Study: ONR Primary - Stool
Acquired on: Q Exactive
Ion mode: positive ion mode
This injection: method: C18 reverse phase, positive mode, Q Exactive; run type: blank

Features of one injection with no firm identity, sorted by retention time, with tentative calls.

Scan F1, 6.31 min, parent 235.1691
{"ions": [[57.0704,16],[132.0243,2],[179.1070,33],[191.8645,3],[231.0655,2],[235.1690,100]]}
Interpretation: Likely formula C15H22O2 ([M+H]+, ion C15H23O2+).
Annotated peaks: 57.0704: C4H9+ | 179.1070: C11H15O2+ loss of C4H8 | 235.1690: precursor
Possible structures for C15H22O2 [M+H]+ (probability): 3,5-Ditert-butyl-4-hydroxybenzaldehyde, CC(C)(C)c1cc(C=O)cc(C(C)(C)C)c1O: 0.36 | 3,5-Di-tert-butylsalicylaldehyde, CC(C)(C)c1cc(C=O)c(O)c(C(C)(C)C)c1: 0.04 | butyl 3-tert-butylbenzoate, CCCCOC(=O)c1cccc(C(C)(C)C)c1: 0.03 | none of these: 0.57

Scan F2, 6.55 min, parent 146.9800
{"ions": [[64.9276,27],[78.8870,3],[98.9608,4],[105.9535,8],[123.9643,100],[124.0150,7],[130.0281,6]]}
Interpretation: Reads as magnesium adduct ion (MgC2H4N2O2Cl+).

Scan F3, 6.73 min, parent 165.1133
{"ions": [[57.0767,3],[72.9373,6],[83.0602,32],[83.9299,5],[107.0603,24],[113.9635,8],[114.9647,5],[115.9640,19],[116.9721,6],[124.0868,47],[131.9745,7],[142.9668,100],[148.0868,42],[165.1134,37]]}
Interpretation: Ion formula probably C8H13N4+.
Annotated peaks: 83.0602: C4H7N2+ loss of C4H6N2 | 107.0603: C6H7N2+ loss of C2H6N2 | 124.0868: C6H10N3+ loss of C2H3N | 148.0868: C8H10N3+ loss of NH3 | 165.1134: precursor

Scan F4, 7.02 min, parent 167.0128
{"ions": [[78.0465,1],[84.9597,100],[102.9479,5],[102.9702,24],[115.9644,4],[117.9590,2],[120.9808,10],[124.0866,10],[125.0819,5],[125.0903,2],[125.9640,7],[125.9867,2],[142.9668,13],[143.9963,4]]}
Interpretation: Reads as inorganic or metal-containing ion.

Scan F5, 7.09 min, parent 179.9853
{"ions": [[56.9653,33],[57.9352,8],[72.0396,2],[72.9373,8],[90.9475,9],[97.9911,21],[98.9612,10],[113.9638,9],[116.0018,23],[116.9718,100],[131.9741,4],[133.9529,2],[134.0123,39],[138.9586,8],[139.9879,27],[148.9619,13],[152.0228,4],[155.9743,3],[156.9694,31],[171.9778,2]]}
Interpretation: Reads as inorganic or metal-containing ion.

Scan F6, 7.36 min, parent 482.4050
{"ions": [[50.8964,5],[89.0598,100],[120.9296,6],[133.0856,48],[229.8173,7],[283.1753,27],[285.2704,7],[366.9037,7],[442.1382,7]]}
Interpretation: Likely formula C25H52O7 ([M+NH4]+, ion C25H56NO7+). Likely class: Organooxygen compounds.
Annotated peaks: 283.1753: C12H27O7+
Possible structures for C25H52O7 [M+NH4]+ (probability): CCCCCCCCCCCCCOCCOCCOCCOCCOCCOCCO: 0.28 | CCCCCCCCCCCC(C)OCCOCCOCCOCCOCCOCCO (in silico): 0.06 | none of these: 0.66

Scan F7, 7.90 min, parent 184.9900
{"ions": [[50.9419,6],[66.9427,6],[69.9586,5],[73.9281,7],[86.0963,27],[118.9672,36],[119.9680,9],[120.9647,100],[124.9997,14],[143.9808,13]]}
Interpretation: Reads as inorganic or metal-containing ion.

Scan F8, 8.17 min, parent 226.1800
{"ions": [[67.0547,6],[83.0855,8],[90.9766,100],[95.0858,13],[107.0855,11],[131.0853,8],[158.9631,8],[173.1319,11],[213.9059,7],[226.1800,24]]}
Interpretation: Ion formula probably C13H24NO2+. Much of the strong signal is not assigned to this ion.

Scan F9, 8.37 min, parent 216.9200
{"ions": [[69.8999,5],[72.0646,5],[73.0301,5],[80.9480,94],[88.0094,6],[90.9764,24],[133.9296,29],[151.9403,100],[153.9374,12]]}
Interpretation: Reads as inorganic or metal-containing ion.

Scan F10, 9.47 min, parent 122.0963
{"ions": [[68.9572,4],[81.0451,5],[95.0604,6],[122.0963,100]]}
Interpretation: The ion is C8H12N+.

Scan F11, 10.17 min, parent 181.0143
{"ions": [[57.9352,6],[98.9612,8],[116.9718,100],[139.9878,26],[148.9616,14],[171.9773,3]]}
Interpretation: Reads as inorganic or metal-containing ion.

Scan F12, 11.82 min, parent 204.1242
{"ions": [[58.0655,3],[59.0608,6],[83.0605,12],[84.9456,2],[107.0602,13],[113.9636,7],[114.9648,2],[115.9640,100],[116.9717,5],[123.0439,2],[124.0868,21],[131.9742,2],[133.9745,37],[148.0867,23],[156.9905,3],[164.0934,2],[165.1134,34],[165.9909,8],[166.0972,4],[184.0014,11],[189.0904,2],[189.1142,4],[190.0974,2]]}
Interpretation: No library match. Formula: undetermined.

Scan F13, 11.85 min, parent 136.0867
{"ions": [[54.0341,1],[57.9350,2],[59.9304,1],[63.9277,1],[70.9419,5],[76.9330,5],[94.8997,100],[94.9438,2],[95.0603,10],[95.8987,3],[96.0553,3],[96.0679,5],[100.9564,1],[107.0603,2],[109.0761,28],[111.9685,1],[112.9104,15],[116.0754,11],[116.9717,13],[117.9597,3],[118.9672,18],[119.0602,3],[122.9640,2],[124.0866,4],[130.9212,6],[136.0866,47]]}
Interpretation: Ion formula probably C7H10N3+. Much of the strong signal is not assigned to this ion.

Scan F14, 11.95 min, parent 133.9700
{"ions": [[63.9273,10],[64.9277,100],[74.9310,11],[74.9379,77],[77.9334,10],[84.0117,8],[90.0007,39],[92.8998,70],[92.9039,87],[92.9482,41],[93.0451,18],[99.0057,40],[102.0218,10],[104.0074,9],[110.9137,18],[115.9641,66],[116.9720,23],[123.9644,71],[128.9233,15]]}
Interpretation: Reads as inorganic or metal-containing ion.

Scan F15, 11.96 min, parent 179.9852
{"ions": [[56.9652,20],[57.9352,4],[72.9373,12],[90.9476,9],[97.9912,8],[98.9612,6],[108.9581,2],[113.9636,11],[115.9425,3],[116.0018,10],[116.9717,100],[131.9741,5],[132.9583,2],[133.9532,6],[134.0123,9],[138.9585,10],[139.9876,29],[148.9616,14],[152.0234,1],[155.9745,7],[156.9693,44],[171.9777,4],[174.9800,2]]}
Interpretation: Reads as iron adduct ion (FeC5H6N3O+).
